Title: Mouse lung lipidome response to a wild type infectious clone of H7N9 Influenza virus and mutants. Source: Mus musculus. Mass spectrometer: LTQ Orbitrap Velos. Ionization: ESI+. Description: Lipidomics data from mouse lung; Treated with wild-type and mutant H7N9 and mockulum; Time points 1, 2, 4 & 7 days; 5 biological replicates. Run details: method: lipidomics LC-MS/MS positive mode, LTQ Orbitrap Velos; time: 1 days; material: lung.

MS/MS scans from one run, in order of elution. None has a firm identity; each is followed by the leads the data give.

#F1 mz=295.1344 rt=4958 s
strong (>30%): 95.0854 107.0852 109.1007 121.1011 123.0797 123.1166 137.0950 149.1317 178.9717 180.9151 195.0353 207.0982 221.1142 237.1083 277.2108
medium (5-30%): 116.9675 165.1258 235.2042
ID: Fragments with one fitting formula: 149.1317 C11H17+, 123.1166 C9H15+, 123.0797 C8H11O+, 121.1011 C9H13+, 109.1007 C8H13+, 107.0852 C8H11+, 95.0854 C7H11+. No formula scored well. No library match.

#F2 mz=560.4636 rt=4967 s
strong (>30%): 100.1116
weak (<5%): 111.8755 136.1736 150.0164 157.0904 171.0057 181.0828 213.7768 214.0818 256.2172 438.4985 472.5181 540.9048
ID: Ion formula probably C35H62NO4+.
Peaks: 100.1116 = C6H14N+

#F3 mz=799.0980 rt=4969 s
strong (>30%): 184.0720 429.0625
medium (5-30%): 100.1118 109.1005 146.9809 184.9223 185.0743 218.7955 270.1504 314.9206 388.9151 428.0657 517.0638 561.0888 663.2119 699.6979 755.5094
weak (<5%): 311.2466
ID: Fragments with one fitting formula: 109.1005 C8H13+, 100.1118 C6H14N+. No formula scored well. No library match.

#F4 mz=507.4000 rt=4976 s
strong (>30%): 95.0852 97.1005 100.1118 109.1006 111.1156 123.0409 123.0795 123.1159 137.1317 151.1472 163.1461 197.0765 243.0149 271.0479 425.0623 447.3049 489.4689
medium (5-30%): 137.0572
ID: Fragments with one fitting formula: 151.1472 C11H19+, 137.1317 C10H17+, 123.1159 C9H15+, 111.1156 C8H15+, 109.1006 C8H13+, 100.1118 C6H14N+, 97.1005 C7H13+, 95.0852 C7H11+. No formula scored well. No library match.

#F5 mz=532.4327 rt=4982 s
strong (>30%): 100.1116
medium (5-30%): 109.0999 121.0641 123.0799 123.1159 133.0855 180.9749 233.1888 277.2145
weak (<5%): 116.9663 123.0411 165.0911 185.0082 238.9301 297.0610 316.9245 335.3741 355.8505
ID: Ion formula probably C33H58NO4+. A better scan would help confirm this.
Peaks: 100.1116 = C6H14N+ | 109.0999 = C8H13+ | 121.0641 = C8H9O+ | 123.0799 = C8H11O+ | 123.1159 = C9H15+ | 165.0911 = C10H13O2+ | 233.1888 = C16H25O+ | 277.2145 = C18H29O2+

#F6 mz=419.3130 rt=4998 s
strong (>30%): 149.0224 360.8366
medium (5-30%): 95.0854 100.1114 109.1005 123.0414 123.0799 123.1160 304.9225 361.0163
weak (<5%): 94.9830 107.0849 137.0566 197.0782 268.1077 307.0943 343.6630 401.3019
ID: [M+H]+ of C26H42O4; a weak lead is Diisononyl phthalate, CC(C)CCCCCCOC(=O)c1ccccc1C(=O)OCCCCCCC(C)C or something close to it.
Possible structures for C26H42O4 [M+H]+ (probability): Diisononyl phthalate, CC(C)CCCCCCOC(=O)c1ccccc1C(=O)OCCCCCCC(C)C: 0.50 | not listed: 0.50
Peaks: 95.0854 = C7H11+ | 107.0849 = C8H11+ | 109.1005 = C8H13+ | 123.0799 = C8H11O+ | 123.1160 = C9H15+ | 149.0224 = C8H5O3+ | 401.3019 = C26H41O3+

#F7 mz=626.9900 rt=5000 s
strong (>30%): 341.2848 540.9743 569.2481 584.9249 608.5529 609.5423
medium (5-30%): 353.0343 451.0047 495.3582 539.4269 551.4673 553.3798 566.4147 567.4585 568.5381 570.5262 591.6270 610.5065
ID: Likely inorganic or metal-containing ion. A better scan would help confirm this.

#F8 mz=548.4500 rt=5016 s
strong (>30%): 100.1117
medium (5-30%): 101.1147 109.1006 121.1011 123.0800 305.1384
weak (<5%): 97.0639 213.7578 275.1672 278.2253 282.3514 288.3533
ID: Fragments with one fitting formula: 123.0800 C8H11O+, 121.1011 C9H13+, 109.1006 C8H13+, 100.1117 C6H14N+. Tentative formulas, best first: C30H62NO7+ (56% of fragment height). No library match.

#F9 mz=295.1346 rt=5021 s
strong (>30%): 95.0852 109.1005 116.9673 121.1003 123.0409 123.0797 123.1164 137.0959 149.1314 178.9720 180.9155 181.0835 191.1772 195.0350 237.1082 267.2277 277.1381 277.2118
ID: Fragments with one fitting formula: 149.1314 C11H17+, 137.0959 C9H13O+, 123.1164 C9H15+, 123.0797 C8H11O+, 121.1003 C9H13+, 109.1005 C8H13+, 95.0852 C7H11+. No formula scored well. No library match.

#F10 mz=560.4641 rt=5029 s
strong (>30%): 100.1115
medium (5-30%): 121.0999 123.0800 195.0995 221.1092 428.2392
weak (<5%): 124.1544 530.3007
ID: The ion is C35H62NO4+. A better scan would help confirm this.
Peaks: 100.1115 = C6H14N+ | 121.0999 = C9H13+ | 123.0800 = C8H11O+

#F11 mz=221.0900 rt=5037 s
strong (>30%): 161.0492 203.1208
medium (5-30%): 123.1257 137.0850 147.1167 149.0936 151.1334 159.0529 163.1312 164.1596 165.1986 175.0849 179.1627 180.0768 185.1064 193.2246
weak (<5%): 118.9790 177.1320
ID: Precursor loses CH2O2 to 175.0849. No formula scored well. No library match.

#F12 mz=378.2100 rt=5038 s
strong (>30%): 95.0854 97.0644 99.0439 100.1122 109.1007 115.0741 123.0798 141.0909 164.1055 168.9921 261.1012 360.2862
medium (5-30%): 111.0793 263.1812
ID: Ion formula probably C17H32NO8+. This spectrum alone may not be enough to confirm it.
Peaks: 95.0854 = C7H11+ | 97.0644 = C6H9O+ | 99.0439 = C5H7O2+ | 109.1007 = C8H13+ | 111.0793 = C7H11O+ | 115.0741 = C6H11O2+ | 123.0798 = C8H11O+ | 141.0909 = C8H13O2+ | 164.1055 = C10H14NO+

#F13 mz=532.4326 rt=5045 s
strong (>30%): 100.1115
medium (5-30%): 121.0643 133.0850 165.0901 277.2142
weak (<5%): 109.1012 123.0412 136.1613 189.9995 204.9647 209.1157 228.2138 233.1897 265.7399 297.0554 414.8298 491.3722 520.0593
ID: Ion formula probably C33H58NO4+. A better scan would help confirm this.
Peaks: 100.1115 = C6H14N+ | 109.1012 = C8H13+ | 121.0643 = C8H9O+ | 165.0901 = C10H13O2+ | 233.1897 = C16H25O+ | 277.2142 = C18H29O2+

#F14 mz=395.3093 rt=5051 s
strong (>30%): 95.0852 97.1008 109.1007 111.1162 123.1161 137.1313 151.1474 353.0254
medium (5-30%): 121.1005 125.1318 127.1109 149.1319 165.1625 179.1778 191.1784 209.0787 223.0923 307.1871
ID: Fragments with one fitting formula: 165.1625 C12H21+, 151.1474 C11H19+, 149.1319 C11H17+, 137.1313 C10H17+, 125.1318 C9H17+, 123.1161 C9H15+, 121.1005 C9H13+, 111.1162 C8H15+, 109.1007 C8H13+, 97.1008 C7H13+, 95.0852 C7H11+. No formula scored well. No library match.

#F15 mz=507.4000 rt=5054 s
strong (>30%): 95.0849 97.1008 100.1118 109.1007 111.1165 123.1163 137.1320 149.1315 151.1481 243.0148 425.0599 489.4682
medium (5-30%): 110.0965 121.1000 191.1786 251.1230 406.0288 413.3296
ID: Fragments with one fitting formula: 151.1481 C11H19+, 149.1315 C11H17+, 137.1320 C10H17+, 123.1163 C9H15+, 121.1000 C9H13+, 111.1165 C8H15+, 110.0965 C7H12N+, 109.1007 C8H13+, 100.1118 C6H14N+, 97.1008 C7H13+, 95.0849 C7H11+. No formula scored well. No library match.

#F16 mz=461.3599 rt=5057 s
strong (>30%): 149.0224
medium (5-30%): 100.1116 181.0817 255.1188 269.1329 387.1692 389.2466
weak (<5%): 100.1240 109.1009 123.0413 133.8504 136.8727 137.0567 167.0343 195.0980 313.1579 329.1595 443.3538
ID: C29H49O4+; most likely C29H48O4 as [M+H]+. No structure assigned. Likely class: Benzene and substituted derivatives. A better scan would help confirm this.
Possible structures for C29H48O4 [M+H]+ (probability): 1-O-decyl 2-O-undecyl benzene-1,2-dicarboxylate, CCCCCCCCCCCOC(=O)c1ccccc1C(=O)OCCCCCCCCCC: 0.13 | 2-henicosoxycarbonylbenzoic acid, CCCCCCCCCCCCCCCCCCCCCOC(=O)c1ccccc1C(=O)O: 0.08 | not listed: 0.79
Peaks: 149.0224 = C8H5O3+

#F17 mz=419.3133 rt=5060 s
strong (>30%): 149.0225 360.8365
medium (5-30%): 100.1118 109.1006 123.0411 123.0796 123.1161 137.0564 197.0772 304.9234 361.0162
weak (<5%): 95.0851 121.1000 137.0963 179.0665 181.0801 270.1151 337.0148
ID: [M+H]+ of C26H42O4; a weak lead is Diisononyl phthalate, CC(C)CCCCCCOC(=O)c1ccccc1C(=O)OCCCCCCC(C)C or something close to it.
Possible structures for C26H42O4 [M+H]+ (probability): Diisononyl phthalate, CC(C)CCCCCCOC(=O)c1ccccc1C(=O)OCCCCCCC(C)C: 0.50 | not listed: 0.50
Peaks: 95.0851 = C7H11+ | 109.1006 = C8H13+ | 121.1000 = C9H13+ | 123.0796 = C8H11O+ | 123.1161 = C9H15+ | 137.0963 = C9H13O+ | 149.0225 = C8H5O3+

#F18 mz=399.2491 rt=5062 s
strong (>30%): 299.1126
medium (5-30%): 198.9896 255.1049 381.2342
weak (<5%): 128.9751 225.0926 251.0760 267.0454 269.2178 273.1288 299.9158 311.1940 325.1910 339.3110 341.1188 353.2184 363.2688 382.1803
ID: The ion is C18H40O7P+. A better scan would help confirm this. Much of the strong signal is not assigned to this ion.

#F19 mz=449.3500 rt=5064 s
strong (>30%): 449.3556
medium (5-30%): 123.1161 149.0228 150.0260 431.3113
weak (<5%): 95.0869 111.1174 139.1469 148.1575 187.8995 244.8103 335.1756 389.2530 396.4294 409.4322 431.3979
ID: Fragments with one fitting formula: 139.1469 C10H19+, 123.1161 C9H15+. No formula scored well. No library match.

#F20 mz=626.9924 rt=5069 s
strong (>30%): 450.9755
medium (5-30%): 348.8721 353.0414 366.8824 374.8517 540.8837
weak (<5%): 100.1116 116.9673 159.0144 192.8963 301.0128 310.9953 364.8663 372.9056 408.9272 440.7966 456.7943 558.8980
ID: Likely inorganic or metal-containing ion.

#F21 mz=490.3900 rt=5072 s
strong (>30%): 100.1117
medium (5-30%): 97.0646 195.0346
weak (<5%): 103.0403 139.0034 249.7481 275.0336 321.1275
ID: Fragments with one fitting formula: 100.1117 C6H14N+, 97.0646 C6H9O+. No formula scored well. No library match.

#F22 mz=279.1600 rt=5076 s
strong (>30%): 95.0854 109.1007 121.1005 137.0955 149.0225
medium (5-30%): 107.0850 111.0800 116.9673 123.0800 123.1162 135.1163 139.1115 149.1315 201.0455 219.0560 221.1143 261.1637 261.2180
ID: Fragments with one fitting formula: 149.1315 C11H17+, 139.1115 C9H15O+, 137.0955 C9H13O+, 135.1163 C10H15+, 123.1162 C9H15+, 123.0800 C8H11O+, 121.1005 C9H13+, 111.0800 C7H11O+, 109.1007 C8H13+, 107.0850 C8H11+, 95.0854 C7H11+. Tentative formulas, best first: C13H27O4S+ (74% of fragment height). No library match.

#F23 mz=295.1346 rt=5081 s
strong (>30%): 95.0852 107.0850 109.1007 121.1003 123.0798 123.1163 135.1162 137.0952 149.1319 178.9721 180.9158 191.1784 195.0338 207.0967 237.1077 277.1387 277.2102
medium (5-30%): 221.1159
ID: Likely siloxane background ion. A better scan would help confirm this.

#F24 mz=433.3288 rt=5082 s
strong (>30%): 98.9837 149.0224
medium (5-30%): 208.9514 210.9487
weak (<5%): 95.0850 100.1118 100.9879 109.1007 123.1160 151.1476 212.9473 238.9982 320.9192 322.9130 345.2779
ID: Ion formula probably C27H45O4+. Much of the strong signal is not assigned to this ion.

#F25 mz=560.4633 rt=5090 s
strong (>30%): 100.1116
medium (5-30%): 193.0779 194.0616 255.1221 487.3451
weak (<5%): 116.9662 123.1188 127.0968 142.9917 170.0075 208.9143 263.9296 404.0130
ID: Ion formula probably C35H62NO4+. A better scan would help confirm this.
Peaks: 100.1116 = C6H14N+
